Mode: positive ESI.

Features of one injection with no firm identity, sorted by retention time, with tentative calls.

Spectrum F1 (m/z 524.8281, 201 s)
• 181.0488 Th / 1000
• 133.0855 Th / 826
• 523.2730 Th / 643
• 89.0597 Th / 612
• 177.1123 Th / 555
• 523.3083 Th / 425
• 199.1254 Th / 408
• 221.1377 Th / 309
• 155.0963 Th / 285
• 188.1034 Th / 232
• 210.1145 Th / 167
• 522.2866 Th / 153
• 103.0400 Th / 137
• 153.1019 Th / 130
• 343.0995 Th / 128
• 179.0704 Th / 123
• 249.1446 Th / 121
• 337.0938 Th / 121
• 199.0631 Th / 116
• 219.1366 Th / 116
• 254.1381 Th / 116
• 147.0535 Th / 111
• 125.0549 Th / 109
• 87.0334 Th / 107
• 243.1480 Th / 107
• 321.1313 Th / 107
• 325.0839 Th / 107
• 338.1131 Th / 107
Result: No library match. No confident formula. Fragments with one fitting formula: 153.1019 C8H13N2O+, 133.0855 C6H13O3+, 89.0597 C4H9O2+. Commonly read as 133.0855 (polyethylene glycol unit), 89.0597 (polyethylene glycol unit), though other structures fit.

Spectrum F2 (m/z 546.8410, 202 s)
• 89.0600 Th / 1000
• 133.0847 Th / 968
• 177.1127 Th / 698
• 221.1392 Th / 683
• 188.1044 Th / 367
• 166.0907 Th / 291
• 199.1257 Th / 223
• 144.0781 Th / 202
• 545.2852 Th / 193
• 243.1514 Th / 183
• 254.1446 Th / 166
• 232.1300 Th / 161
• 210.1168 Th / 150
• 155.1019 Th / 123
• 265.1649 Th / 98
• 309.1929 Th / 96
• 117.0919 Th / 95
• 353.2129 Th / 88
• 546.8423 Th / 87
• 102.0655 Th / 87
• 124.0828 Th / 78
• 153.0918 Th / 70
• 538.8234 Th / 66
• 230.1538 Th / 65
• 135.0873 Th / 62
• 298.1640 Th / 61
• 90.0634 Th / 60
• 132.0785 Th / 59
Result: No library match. No confident formula. Fragments with one fitting formula: 102.0655 C3H8N3O+, 89.0600 C4H9O2+. Commonly read as 89.0600 (polyethylene glycol unit), though other structures fit.

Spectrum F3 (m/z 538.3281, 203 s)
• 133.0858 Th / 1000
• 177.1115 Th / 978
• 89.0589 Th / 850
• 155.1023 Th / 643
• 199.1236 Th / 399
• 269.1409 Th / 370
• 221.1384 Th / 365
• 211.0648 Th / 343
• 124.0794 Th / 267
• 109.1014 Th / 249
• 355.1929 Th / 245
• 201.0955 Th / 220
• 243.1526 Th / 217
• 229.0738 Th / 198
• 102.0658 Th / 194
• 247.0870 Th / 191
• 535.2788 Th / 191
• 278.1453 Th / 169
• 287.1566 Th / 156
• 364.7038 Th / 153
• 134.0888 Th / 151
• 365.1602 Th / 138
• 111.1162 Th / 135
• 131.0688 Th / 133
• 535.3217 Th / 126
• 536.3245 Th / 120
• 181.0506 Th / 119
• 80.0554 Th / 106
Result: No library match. No confident formula. Fragments with one fitting formula: 133.0858 C6H13O3+, 111.1162 C8H15+, 109.1014 C8H13+, 102.0658 C3H8N3O+, 89.0589 C4H9O2+. Commonly read as 133.0858 (polyethylene glycol unit), 89.0589 (polyethylene glycol unit), though other structures fit.
